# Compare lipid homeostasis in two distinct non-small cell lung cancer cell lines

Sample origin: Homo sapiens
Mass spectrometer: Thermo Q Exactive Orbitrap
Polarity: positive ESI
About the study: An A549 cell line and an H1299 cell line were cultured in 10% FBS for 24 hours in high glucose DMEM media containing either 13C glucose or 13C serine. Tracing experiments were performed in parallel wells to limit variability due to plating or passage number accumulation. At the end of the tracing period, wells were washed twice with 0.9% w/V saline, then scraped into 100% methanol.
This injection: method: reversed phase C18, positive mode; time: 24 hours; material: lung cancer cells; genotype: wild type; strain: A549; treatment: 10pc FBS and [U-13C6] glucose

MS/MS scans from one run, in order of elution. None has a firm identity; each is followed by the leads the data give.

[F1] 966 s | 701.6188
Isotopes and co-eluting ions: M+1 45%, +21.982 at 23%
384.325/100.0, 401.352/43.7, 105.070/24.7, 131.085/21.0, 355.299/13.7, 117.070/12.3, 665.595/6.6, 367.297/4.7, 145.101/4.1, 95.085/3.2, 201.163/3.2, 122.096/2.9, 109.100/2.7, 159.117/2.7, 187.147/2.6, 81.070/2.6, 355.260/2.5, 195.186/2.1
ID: Tentative composition C44H81N2O4+. Class: Fatty Acyls. (p = 0.67).
Fragment ions: 105.070 C8H9+; 117.070 C9H9+; 131.085 C10H11+; 145.101 C11H13+; 355.299 C25H39O+; 384.325 C26H42NO+; 401.352 C26H45N2O+; 665.595 C44H77N2O2+ (2 H2O lost)
Possible structures for C44H80N2O4 [M+H]+ (probability): 0.47 CCCCCCC(O)CCCCCCCCCCC(=O)NCc1cccc(CNC(=O)CCCCCCCCCCC(O)CCCCCC)c1; 0.53 something else

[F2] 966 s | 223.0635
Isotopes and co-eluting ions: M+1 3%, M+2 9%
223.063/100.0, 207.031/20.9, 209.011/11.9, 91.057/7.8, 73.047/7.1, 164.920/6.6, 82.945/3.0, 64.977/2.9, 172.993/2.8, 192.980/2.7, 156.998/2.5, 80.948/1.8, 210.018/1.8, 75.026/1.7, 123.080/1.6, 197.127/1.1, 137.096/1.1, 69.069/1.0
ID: Reads as siloxane background ion. (p = 0.95)

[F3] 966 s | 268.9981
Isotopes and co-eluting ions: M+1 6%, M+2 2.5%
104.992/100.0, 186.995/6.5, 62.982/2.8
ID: Probably not a sample metabolite as such: salt cluster ion, C6H9O6Na4+. (p = 0.97)

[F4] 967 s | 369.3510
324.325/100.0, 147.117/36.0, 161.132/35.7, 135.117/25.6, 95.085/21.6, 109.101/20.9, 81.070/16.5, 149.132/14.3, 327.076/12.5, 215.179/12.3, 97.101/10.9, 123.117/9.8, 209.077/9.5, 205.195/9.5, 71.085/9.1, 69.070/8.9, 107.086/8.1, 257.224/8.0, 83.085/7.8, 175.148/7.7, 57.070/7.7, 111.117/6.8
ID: Ion formula C27H45+; adduct and structure open. Class: Steroids and steroid derivatives. (p = 0.99) The spectrum may be mixed.
Fragment ions: 57.070 C4H9+; 69.070 C5H9+; 71.085 C5H11+; 81.070 C6H9+; 83.085 C6H11+; 95.085 C7H11+; 97.101 C7H13+; 107.086 C8H11+; 109.101 C8H13+; 111.117 C8H15+; 123.117 C9H15+; 135.117 C10H15+; 147.117 C11H15+; 149.132 C11H17+; 161.132 C12H17+; 175.148 C13H19+; 205.195 C15H25+; 215.179 C16H23+

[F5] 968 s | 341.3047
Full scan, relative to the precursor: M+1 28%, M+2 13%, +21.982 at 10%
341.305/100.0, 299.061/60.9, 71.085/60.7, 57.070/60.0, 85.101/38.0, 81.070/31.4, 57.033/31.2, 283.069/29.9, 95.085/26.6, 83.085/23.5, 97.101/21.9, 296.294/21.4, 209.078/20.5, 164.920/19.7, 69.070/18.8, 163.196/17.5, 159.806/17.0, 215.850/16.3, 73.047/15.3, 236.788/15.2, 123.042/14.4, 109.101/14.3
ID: Ion formula C21H41O3+; adduct and structure open.

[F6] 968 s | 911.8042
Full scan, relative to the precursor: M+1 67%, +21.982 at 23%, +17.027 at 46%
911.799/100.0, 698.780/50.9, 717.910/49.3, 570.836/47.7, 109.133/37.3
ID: Ion formula C57H108NaO6+; adduct and structure open. This ion alone may not settle the call.

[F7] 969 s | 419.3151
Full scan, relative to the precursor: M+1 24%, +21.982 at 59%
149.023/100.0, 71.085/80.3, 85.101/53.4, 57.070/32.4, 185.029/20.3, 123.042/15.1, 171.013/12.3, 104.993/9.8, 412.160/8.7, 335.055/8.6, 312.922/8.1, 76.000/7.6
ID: C26H43O4+; most likely C26H42O4 as [M+H]+. No structure assigned. Class: Benzene and substituted derivatives. (p = 0.95).
Fragment ions: 57.070 C4H9+; 71.085 C5H11+; 85.101 C6H13+; 149.023 C8H5O3+
Possible structures for C26H42O4 [M+H]+ (probability): 0.30 Diisononyl phthalate, CC(C)CCCCCCOC(=O)c1ccccc1C(=O)OCCCCCCC(C)C; 0.05 Bis(3,5,5-trimethylhexyl) phthalate, CC(CCOC(=O)c1ccccc1C(=O)OCCC(C)CC(C)(C)C)CC(C)(C)C; 0.03 bis(2,4-dimethylheptyl) benzene-1,2-dicarboxylate, CCCC(C)CC(C)COC(=O)c1ccccc1C(=O)OCC(C)CC(C)CCC; 0.62 something else

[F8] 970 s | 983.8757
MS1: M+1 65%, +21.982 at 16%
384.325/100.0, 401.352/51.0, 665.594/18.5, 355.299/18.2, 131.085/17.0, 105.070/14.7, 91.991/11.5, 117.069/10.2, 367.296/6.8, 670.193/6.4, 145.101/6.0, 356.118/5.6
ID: Low-mass fragments fit 145.101 C11H13+, 131.085 C10H11+, 117.069 C9H9+, 105.070 C8H9+.

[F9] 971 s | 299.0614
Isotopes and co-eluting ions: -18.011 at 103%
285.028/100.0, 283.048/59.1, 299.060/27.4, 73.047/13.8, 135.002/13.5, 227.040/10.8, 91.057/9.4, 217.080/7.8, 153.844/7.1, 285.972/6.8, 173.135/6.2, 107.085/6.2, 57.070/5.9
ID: Low-mass fragments fit 57.070 C4H9+.

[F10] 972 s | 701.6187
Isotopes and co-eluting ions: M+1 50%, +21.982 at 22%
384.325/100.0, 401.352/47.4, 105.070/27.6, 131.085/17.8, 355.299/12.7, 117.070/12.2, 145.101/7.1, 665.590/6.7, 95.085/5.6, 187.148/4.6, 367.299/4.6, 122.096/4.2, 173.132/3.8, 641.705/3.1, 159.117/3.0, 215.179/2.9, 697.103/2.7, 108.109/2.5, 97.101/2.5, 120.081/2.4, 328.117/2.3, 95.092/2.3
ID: Tentative composition C44H81N2O4+. Class: Fatty Acyls. (p = 0.67).
Fragment ions: 95.085 C7H11+; 105.070 C8H9+; 117.070 C9H9+; 122.096 C8H12N+; 131.085 C10H11+; 145.101 C11H13+; 187.148 C14H19+; 355.299 C25H39O+; 367.299 C26H39O+; 384.325 C26H42NO+; 401.352 C26H45N2O+
Possible structures for C44H80N2O4 [M+H]+ (probability): 0.47 CCCCCCC(O)CCCCCCCCCCC(=O)NCc1cccc(CNC(=O)CCCCCCCCCCC(O)CCCCCC)c1; 0.53 something else

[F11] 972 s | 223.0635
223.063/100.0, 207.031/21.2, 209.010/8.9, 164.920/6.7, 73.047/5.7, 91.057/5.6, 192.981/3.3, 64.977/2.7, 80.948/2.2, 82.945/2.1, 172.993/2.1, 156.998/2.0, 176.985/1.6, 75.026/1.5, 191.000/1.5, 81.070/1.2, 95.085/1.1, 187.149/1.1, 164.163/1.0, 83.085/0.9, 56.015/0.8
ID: Reads as siloxane background ion. (p = 0.95)

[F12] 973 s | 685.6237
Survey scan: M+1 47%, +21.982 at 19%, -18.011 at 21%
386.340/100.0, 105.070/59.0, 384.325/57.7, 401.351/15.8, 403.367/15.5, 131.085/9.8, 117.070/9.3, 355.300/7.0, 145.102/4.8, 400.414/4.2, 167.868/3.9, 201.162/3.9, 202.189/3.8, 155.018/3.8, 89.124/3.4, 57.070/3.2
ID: Tentative composition C44H81N2O3+. (p = 0.67).
Fragment ions: 105.070 C8H9+; 117.070 C9H9+; 131.085 C10H11+; 355.300 C25H39O+; 384.325 C26H42NO+; 386.340 C26H44NO+; 400.414 C25H54NO2+; 401.351 C26H45N2O+; 403.367 C26H47N2O+
Possible structures for C44H80N2O3 [M+H]+ (probability): 0.15 CCCCCCCCCCCCCCCCCC(=O)NCc1cccc(CNC(=O)CCCCCCCCCCC(O)CCCCCC)c1; 0.04 CCCCCCCCCCCCCCCCCC(=O)NCc1ccc(CNC(=O)CCCCCCCCCCC(O)CCCCCC)cc1 (in silico); 0.81 something else

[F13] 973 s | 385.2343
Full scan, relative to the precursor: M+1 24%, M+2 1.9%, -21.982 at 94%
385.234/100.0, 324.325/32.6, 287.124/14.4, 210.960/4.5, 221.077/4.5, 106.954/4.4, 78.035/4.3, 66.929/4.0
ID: C22H34NaO4+; most likely C22H34O4 as [M+Na]+. No structure assigned.

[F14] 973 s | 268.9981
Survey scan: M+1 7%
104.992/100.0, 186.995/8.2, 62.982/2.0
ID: Probably not a sample metabolite as such: salt cluster ion, C6H9O6Na4+. (p = 0.97)

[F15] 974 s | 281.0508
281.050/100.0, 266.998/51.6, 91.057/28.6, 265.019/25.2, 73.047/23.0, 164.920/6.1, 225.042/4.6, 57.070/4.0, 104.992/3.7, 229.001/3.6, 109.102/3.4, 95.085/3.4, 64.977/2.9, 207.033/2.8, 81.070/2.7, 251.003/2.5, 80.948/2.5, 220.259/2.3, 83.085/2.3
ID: Reads as siloxane background ion. (p = 0.95)

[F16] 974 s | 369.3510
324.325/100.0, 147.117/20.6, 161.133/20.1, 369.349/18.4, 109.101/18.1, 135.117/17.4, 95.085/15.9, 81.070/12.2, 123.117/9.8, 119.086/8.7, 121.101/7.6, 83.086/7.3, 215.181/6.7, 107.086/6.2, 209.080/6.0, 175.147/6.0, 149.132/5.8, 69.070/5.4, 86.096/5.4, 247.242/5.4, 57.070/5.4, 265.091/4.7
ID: Ion formula C27H45+; adduct and structure open. Class: Steroids and steroid derivatives. (p = 0.99) The spectrum may be mixed.
Fragment ions: 57.070 C4H9+; 69.070 C5H9+; 81.070 C6H9+; 83.086 C6H11+; 95.085 C7H11+; 107.086 C8H11+; 109.101 C8H13+; 119.086 C9H11+; 121.101 C9H13+; 123.117 C9H15+; 135.117 C10H15+; 147.117 C11H15+; 149.132 C11H17+; 161.133 C12H17+; 247.242 C18H31+; 369.349 precursor

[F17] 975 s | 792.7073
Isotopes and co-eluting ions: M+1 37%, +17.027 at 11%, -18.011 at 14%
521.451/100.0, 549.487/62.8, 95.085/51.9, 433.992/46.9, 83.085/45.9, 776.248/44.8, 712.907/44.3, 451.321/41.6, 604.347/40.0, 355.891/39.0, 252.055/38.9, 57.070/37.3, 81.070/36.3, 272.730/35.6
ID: Tentative composition C49H94NO6+. Much of the strong signal is not assigned to this ion.

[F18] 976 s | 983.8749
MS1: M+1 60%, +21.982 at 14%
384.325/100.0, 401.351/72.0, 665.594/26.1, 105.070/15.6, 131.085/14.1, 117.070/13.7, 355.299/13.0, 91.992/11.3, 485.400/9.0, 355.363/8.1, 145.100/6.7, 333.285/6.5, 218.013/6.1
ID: Low-mass fragments fit 145.100 C11H13+, 131.085 C10H11+, 117.070 C9H9+, 105.070 C8H9+.

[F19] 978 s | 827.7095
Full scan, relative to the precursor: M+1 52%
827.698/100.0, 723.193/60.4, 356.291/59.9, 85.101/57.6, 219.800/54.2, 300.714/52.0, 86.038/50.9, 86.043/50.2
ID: Ion formula C51H96NaO6+; adduct and structure open. This ion alone may not settle the call. Much of the strong signal is not assigned to this ion.

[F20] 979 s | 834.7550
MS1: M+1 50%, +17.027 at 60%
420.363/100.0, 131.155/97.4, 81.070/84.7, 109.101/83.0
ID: Tentative composition C52H100NO6+. (p = 0.75).
Fragment ions: 81.070 C6H9+; 109.101 C8H13+; 420.363 C30H46N+

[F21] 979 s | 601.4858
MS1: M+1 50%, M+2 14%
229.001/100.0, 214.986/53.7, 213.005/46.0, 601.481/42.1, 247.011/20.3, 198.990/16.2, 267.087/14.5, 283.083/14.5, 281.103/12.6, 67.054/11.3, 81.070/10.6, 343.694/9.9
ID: Low-mass fragments fit 81.070 C6H9+, 67.054 C5H7+.

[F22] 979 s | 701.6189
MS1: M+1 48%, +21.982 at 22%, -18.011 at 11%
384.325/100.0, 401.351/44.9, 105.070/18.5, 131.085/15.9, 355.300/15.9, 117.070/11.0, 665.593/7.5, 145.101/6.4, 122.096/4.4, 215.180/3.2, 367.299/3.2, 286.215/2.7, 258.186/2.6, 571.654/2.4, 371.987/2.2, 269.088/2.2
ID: Tentative composition C44H81N2O4+. Class: Fatty Acyls. (p = 0.67).
Fragment ions: 105.070 C8H9+; 117.070 C9H9+; 122.096 C8H12N+; 131.085 C10H11+; 145.101 C11H13+; 355.300 C25H39O+; 384.325 C26H42NO+; 401.351 C26H45N2O+
Possible structures for C44H80N2O4 [M+H]+ (probability): 0.47 CCCCCCC(O)CCCCCCCCCCC(=O)NCc1cccc(CNC(=O)CCCCCCCCCCC(O)CCCCCC)c1; 0.53 something else
